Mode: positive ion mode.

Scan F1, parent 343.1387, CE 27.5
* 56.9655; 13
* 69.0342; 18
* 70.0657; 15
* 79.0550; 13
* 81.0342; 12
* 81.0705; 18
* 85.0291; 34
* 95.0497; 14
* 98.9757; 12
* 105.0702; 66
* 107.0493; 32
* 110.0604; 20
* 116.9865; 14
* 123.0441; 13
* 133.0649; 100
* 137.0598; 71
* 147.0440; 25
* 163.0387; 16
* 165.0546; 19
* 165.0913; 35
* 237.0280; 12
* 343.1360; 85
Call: Fragments with one fitting formula: 165.0913 C10H13O2+, 123.0441 C7H7O2+, 110.0604 C6H8NO+, 107.0493 C7H7O+, 105.0702 C8H9+, 95.0497 C6H7O+, 70.0657 C4H8N+. No confident formula. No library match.

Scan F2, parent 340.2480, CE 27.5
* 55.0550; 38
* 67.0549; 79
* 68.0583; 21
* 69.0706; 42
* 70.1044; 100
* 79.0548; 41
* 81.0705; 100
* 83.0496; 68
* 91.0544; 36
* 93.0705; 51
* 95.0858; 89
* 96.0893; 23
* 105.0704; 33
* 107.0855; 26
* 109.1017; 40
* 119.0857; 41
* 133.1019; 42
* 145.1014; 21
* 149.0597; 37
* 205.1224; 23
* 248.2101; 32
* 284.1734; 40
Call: C19H34NO4+; most likely C19H30O4 as [M+NH4]+. No structure assigned. Confidence 0.84.
Fragment ions: 149.0597 C9H9O2+; 145.1014 C11H13+; 133.1019 C10H13+; 119.0857 C9H11+; 109.1017 C8H13+; 107.0855 C8H11+; 105.0704 C8H9+; 95.0858 C7H11+; 93.0705 C7H9+; 91.0544 C7H7+; 83.0496 C5H7O+; 81.0705 C6H9+; 79.0548 C6H7+; 69.0706 C5H9+; 67.0549 C5H7+; 55.0550 C4H7+

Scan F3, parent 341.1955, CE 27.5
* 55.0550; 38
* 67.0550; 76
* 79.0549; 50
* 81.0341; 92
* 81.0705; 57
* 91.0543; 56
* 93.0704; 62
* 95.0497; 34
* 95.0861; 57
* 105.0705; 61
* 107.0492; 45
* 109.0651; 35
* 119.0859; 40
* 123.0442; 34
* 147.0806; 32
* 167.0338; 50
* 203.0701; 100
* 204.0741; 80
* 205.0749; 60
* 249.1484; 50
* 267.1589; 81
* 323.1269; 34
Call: The ion is C18H29O6+. Confidence 1.00.
Fragment ions: 267.1589 C15H23O4+; 249.1484 C15H21O3+; 167.0338 C8H7O4+; 147.0806 C10H11O+; 123.0442 C7H7O2+; 119.0859 C9H11+; 109.0651 C7H9O+; 107.0492 C7H7O+; 105.0705 C8H9+; 95.0861 C7H11+; 95.0497 C6H7O+; 93.0704 C7H9+; 91.0543 C7H7+; 81.0705 C6H9+; 81.0341 C5H5O+; 79.0549 C6H7+; 67.0550 C5H7+; 55.0550 C4H7+

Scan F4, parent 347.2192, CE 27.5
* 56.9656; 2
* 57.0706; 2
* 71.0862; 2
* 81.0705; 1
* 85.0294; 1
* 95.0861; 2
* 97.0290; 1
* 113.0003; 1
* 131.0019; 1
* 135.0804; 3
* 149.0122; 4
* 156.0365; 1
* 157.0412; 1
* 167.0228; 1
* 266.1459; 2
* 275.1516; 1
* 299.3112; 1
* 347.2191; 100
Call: Fragments with one fitting formula: 135.0804 C9H11O+, 97.0290 C5H5O2+, 95.0861 C7H11+, 81.0705 C6H9+. No confident formula. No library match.

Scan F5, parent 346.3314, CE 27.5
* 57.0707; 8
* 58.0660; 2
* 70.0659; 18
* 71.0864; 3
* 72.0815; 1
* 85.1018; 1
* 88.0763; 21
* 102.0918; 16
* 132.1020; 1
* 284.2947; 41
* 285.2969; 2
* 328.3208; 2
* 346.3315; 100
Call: [M+H]+ of C20H43NO3; a weak lead is 2-[2-(2-hydroxyethoxy)ethyl-tetradecylamino]ethanol, CCCCCCCCCCCCCCN(CCO)CCOCCO or something close to it. Confidence 0.54.
Fragment ions: 346.3315 C20H44NO3+ (precursor); 328.3208 C20H42NO2+; 284.2947 C18H38NO+; 102.0918 C5H12NO+; 88.0763 C4H10NO+; 71.0864 C5H11+; 70.0659 C4H8N+; 58.0660 C3H8N+; 57.0707 C4H9+
Ranked candidates for C20H43NO3 [M+H]+: 2-[2-(2-hydroxyethoxy)ethyl-tetradecylamino]ethanol, CCCCCCCCCCCCCCN(CCO)CCOCCO 0.54; not listed 0.46

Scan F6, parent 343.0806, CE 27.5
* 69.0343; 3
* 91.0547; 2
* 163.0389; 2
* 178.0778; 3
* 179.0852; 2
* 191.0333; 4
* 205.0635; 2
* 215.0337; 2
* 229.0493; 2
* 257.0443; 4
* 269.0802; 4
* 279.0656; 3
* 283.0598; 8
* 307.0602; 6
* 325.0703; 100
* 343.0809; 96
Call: C18H15O7+; most likely C18H14O7 as [M+H]+. No structure assigned. Confidence 0.84.
Fragment ions: 343.0809 C18H15O7+ (precursor); 325.0703 C18H13O6+; 307.0602 C18H11O5+; 283.0598 C16H11O5+; 257.0443 C14H9O5+

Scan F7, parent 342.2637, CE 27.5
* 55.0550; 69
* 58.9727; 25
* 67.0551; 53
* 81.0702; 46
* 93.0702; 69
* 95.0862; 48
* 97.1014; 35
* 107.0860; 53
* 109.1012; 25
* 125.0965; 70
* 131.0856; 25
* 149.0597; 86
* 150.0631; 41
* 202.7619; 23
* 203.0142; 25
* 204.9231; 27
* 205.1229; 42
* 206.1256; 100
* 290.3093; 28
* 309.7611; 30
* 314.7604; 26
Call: Best ion formula, uncertain: C19H36NO4+. Confidence 0.80.
Fragment ions: 149.0597 C9H9O2+; 131.0856 C10H11+; 125.0965 C8H13O+; 109.1012 C8H13+; 107.0860 C8H11+; 97.1014 C7H13+; 95.0862 C7H11+; 93.0702 C7H9+; 81.0702 C6H9+; 67.0551 C5H7+; 55.0550 C4H7+

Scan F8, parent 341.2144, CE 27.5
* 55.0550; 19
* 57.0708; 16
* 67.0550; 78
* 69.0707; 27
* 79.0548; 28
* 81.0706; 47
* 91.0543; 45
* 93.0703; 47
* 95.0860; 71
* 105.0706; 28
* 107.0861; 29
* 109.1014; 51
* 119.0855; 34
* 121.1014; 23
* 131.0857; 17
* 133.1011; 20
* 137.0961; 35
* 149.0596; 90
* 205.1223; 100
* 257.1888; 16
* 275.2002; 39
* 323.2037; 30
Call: Best ion formula, uncertain: C19H33O3S+. Confidence 0.89.
Fragment ions: 323.2037 C19H31O2S+; 275.2002 C18H27O2+; 205.1223 C13H17O2+; 149.0596 C9H9O2+; 137.0961 C9H13O+; 133.1011 C10H13+; 131.0857 C10H11+; 121.1014 C9H13+; 119.0855 C9H11+; 109.1014 C8H13+; 107.0861 C8H11+; 105.0706 C8H9+; 95.0860 C7H11+; 93.0703 C7H9+; 91.0543 C7H7+; 81.0706 C6H9+; 79.0548 C6H7+; 69.0707 C5H9+; 67.0550 C5H7+; 57.0708 C4H9+; 55.0550 C4H7+

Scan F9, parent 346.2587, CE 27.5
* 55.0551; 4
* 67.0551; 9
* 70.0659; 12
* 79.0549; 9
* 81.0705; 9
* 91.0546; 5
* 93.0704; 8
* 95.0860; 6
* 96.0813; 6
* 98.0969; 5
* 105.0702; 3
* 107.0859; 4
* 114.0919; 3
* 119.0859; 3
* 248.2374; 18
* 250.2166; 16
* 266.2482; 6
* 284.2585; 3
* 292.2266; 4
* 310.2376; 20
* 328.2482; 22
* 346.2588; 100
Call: [M+H]+ of C18H35NO5; a weak lead is CC1NC(CCC(O)CCCCCCC(O)CC(=O)O)CCC1O or something close to it. Likely class: Fatty Acyls. Confidence 0.50.
Fragment ions: 346.2588 C18H36NO5+ (precursor); 328.2482 C18H34NO4+; 310.2376 C18H32NO3+; 292.2266 C18H30NO2+; 284.2585 C17H34NO2+; 266.2482 C17H32NO+; 250.2166 C16H28NO+; 248.2374 C17H30N+; 119.0859 C9H11+; 114.0919 C6H12NO+; 107.0859 C8H11+; 105.0702 C8H9+; 98.0969 C6H12N+; 96.0813 C6H10N+; 95.0860 C7H11+; 93.0704 C7H9+; 91.0546 C7H7+; 81.0705 C6H9+; 79.0549 C6H7+; 70.0659 C4H8N+; 67.0551 C5H7+; 55.0551 C4H7+
Ranked candidates for C18H35NO5 [M+H]+: CC1NC(CCC(O)CCCCCCC(O)CC(=O)O)CCC1O 0.26; not listed 0.74

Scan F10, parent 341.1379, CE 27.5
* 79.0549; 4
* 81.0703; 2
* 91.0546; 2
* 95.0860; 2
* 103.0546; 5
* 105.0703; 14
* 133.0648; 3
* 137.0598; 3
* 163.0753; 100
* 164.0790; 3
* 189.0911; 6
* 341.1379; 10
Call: Best ion formula, uncertain: C20H21O5+. This spectrum alone may not be enough to confirm it. Confidence 0.75.
Fragment ions: 341.1379 C20H21O5+ (precursor); 189.0911 C12H13O2+; 163.0753 C10H11O2+; 105.0703 C8H9+; 103.0546 C8H7+; 79.0549 C6H7+

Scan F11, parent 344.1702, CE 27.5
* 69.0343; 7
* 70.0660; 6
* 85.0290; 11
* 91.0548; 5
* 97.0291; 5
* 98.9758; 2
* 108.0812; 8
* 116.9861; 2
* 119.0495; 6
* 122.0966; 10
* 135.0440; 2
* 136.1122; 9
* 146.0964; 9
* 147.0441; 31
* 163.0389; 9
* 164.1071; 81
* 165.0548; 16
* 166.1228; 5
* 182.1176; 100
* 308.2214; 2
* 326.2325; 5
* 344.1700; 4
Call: C16H26NO7+; most likely C16H25NO7 as [M+H]+. No structure assigned. Confidence 0.86.
Fragment ions: 344.1700 C16H26NO7+ (precursor); 182.1176 C10H16NO2+; 166.1228 C10H16NO+; 165.0548 C9H9O3+; 164.1071 C10H14NO+; 163.0389 C9H7O3+; 147.0441 C9H7O2+; 146.0964 C10H12N+; 136.1122 C9H14N+; 122.0966 C8H12N+; 119.0495 C8H7O+; 108.0812 C7H10N+; 97.0291 C5H5O2+; 91.0548 C7H7+; 85.0290 C4H5O2+; 70.0660 C4H8N+; 69.0343 C4H5O+

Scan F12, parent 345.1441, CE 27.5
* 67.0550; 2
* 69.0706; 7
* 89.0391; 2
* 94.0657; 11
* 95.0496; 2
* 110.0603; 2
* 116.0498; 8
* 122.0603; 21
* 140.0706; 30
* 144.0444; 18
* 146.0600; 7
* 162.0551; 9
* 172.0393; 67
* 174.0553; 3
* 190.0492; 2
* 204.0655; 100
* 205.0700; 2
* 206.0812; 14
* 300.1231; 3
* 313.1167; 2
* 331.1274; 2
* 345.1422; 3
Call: Candidate ion formulas, none certain: C18H21N2O5+ (84% of fragment height). If right, neutral C18H20N2O5, [M+H]+. If C18H21N2O5+: fragment formulas: 206.0812 C11H12NO3+, 204.0655 C11H10NO3+, 172.0393 C10H6NO2+, 162.0551 C9H8NO2+, 146.0600 C9H8NO+, 144.0444 C9H6NO+, 140.0706 C7H10NO2+, 122.0603 C7H8NO+, 116.0498 C8H6N+, 94.0657 C6H8N+, 69.0706 C5H9+. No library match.

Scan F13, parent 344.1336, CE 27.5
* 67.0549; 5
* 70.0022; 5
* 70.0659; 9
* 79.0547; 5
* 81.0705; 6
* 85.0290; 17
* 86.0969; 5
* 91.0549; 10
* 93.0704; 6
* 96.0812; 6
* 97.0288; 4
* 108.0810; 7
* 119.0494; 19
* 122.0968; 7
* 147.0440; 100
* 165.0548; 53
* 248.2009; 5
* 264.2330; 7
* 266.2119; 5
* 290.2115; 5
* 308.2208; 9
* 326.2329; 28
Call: [M+NH4]+ of C15H18O8; a weak lead is O=C(O)C=Cc1ccc(OC2OC(CO)C(O)C(O)C2O)cc1 or something close to it. Confidence 0.55.
Fragment ions: 165.0548 C9H9O3+; 147.0440 C9H7O2+; 119.0494 C8H7O+; 97.0288 C5H5O2+; 93.0704 C7H9+; 91.0549 C7H7+; 85.0290 C4H5O2+; 81.0705 C6H9+; 79.0547 C6H7+; 67.0549 C5H7+
Ranked candidates for C15H18O8 [M+NH4]+: Coumaroyl Hexoside, O=C(C=Cc1ccc(O)cc1)OC1OC(CO)C(O)C(O)C1O 0.06; O=C(O)C=Cc1ccc(OC2OC(CO)C(O)C(O)C2O)cc1 0.05; O=C(C=Cc1ccccc1O)OC1OC(CO)C(O)C(O)C1O 0.04; O=C(O)C=Cc1ccccc1OC1OC(CO)C(O)C(O)C1O 0.03; not listed 0.82

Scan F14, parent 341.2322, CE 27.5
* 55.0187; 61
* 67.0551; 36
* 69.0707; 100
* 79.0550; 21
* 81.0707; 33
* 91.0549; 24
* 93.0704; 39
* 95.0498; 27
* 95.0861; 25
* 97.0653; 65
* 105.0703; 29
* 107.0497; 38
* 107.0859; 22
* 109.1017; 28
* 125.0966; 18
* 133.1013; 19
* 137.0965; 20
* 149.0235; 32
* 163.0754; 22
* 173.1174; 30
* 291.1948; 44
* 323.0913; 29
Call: Best ion formula, uncertain: C19H33O5+. Confidence 0.83.
Fragment ions: 173.1174 C9H17O3+; 163.0754 C10H11O2+; 149.0235 C8H5O3+; 137.0965 C9H13O+; 133.1013 C10H13+; 125.0966 C8H13O+; 109.1017 C8H13+; 107.0859 C8H11+; 107.0497 C7H7O+; 105.0703 C8H9+; 97.0653 C6H9O+; 95.0861 C7H11+; 95.0498 C6H7O+; 93.0704 C7H9+; 91.0549 C7H7+; 81.0707 C6H9+; 79.0550 C6H7+; 69.0707 C5H9+; 67.0551 C5H7+; 55.0187 C3H3O+
Ranked candidates for C19H32O5 [M+H]+: manadoperoxide B, CCC=C(C)C=CCCCC1(OC)CC(C)C(CC(=O)OC)OO1 0.05; Octalactin B, CC(=CCC(O)C(C)C)C(=O)C(C)C1CCC(C)C(O)CC(=O)O1 0.05; not listed 0.90

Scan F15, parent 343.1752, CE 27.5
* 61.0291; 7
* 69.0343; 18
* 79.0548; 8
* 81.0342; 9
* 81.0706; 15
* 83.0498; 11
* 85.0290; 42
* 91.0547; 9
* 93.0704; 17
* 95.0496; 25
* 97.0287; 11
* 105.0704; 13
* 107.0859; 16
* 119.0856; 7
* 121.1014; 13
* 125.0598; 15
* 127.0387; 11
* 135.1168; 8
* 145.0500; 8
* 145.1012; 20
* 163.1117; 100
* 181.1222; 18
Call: C17H27O7+; most likely C17H26O7 as [M+H]+. No structure assigned. Confidence 0.75.
Fragment ions: 181.1222 C11H17O2+; 163.1117 C11H15O+; 145.1012 C11H13+; 145.0500 C6H9O4+; 135.1168 C10H15+; 127.0387 C6H7O3+; 125.0598 C7H9O2+; 121.1014 C9H13+; 119.0856 C9H11+; 107.0859 C8H11+; 105.0704 C8H9+; 97.0287 C5H5O2+; 95.0496 C6H7O+; 93.0704 C7H9+; 91.0547 C7H7+; 85.0290 C4H5O2+; 83.0498 C5H7O+; 81.0706 C6H9+; 81.0342 C5H5O+; 79.0548 C6H7+; 69.0343 C4H5O+; 61.0291 C2H5O2+
Ranked candidates for C17H26O7 [M+H]+: Jasmolone glucoside, CCC=CCC1=C(C)C(OC2OC(CO)C(O)C(O)C2O)CC1=O 0.13; not listed 0.87

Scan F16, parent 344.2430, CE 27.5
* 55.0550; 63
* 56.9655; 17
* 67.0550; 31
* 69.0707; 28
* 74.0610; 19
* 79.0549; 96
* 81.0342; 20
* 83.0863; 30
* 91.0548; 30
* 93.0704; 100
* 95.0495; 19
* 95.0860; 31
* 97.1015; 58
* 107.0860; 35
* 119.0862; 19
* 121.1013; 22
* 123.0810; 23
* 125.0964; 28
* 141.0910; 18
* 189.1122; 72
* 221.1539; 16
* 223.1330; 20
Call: C18H34NO5+; most likely C18H30O5 as [M+NH4]+. No structure assigned. Confidence 0.90.
Fragment ions: 189.1122 C9H17O4+; 141.0910 C8H13O2+; 125.0964 C8H13O+; 123.0810 C8H11O+; 121.1013 C9H13+; 119.0862 C9H11+; 107.0860 C8H11+; 97.1015 C7H13+; 95.0860 C7H11+; 95.0495 C6H7O+; 93.0704 C7H9+; 91.0548 C7H7+; 83.0863 C6H11+; 81.0342 C5H5O+; 79.0549 C6H7+; 69.0707 C5H9+; 67.0550 C5H7+; 55.0550 C4H7+

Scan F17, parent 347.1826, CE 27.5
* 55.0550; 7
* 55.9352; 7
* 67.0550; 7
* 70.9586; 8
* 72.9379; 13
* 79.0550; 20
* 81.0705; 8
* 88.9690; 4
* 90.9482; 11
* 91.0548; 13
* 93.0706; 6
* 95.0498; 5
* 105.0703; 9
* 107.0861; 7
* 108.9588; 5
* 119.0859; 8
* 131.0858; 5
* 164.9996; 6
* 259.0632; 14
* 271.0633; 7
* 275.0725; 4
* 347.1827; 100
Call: Best ion formula, uncertain: C18H28NaO5+. Confidence 0.61.
Fragment ions: 347.1827 C18H28NaO5+ (precursor); 131.0858 C10H11+; 119.0859 C9H11+; 107.0861 C8H11+; 105.0703 C8H9+; 95.0498 C6H7O+; 93.0706 C7H9+; 91.0548 C7H7+; 81.0705 C6H9+; 79.0550 C6H7+; 67.0550 C5H7+; 55.0550 C4H7+

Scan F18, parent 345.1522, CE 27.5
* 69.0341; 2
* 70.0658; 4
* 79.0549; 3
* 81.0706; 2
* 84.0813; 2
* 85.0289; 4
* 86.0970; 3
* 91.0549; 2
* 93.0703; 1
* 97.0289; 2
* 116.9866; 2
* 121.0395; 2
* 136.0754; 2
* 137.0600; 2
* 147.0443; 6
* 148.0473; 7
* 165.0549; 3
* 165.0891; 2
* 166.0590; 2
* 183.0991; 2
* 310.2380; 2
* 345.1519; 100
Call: Mass differences fit C6H10O5 to 183.0991, C6H12O6 to 165.0891. Fragments with one fitting formula: 137.0600 C8H9O2+, 136.0754 C8H10NO+, 121.0395 C6H5N2O+, 97.0289 C5H5O2+, 93.0703 C7H9+, 86.0970 C5H12N+, 85.0289 C4H5O2+, 84.0813 C5H10N+. Often a marker: 136.0754 (tyrosine immonium), 86.0970 (leucine or isoleucine immonium), 84.0813 (lysine or pipecolate immonium); isomers are possible. No confident formula. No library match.

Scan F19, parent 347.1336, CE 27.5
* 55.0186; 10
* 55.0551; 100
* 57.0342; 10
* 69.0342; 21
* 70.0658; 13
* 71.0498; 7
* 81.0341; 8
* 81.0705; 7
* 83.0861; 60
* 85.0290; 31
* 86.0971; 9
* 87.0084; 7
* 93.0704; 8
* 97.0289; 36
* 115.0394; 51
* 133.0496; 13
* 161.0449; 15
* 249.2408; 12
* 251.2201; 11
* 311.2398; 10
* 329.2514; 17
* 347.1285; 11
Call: Fragments with one fitting formula: 161.0449 C6H9O5+, 133.0496 C5H9O4+, 115.0394 C5H7O3+, 97.0289 C5H5O2+, 93.0704 C7H9+, 85.0290 C4H5O2+, 83.0861 C6H11+, 81.0705 C6H9+, 81.0341 C5H5O+. No confident formula. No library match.

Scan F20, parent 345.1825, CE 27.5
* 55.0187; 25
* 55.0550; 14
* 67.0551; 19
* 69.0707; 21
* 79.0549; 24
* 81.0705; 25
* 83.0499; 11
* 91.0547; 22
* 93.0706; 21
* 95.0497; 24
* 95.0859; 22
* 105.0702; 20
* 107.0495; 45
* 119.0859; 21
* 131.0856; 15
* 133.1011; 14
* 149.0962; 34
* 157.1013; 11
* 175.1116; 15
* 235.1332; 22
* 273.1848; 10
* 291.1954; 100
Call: Fragments with one fitting formula: 157.1013 C12H13+, 149.0962 C10H13O+, 133.1011 C10H13+, 131.0856 C10H11+, 119.0859 C9H11+, 107.0495 C7H7O+, 105.0702 C8H9+, 95.0859 C7H11+, 95.0497 C6H7O+, 91.0547 C7H7+. Often a marker: 91.0547 (benzyl or tropylium); isomers are possible. No confident formula. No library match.

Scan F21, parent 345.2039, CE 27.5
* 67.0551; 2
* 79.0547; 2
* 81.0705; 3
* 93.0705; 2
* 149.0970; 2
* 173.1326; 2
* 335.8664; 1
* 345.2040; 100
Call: Best ion formula, uncertain: C19H30NaO4+. Confidence 0.68.
Fragment ions: 345.2040 C19H30NaO4+ (precursor); 173.1326 C13H17+; 149.0970 C10H13O+; 93.0705 C7H9+; 81.0705 C6H9+; 79.0547 C6H7+; 67.0551 C5H7+

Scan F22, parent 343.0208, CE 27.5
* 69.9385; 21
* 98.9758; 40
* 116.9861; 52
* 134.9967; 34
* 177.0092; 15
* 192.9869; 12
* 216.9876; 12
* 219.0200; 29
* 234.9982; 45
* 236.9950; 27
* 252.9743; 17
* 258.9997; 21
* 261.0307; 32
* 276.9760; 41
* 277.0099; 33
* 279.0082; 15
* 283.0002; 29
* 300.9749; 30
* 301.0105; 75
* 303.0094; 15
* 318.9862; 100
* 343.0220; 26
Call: Reads as metal adduct ion. Confidence 0.54.

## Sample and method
Organism listed for the study: Morus alba
Mass spectrometer: Q Exactive
Title: Reference metabolome of Morus alba, several tissues, redundant spectra removed
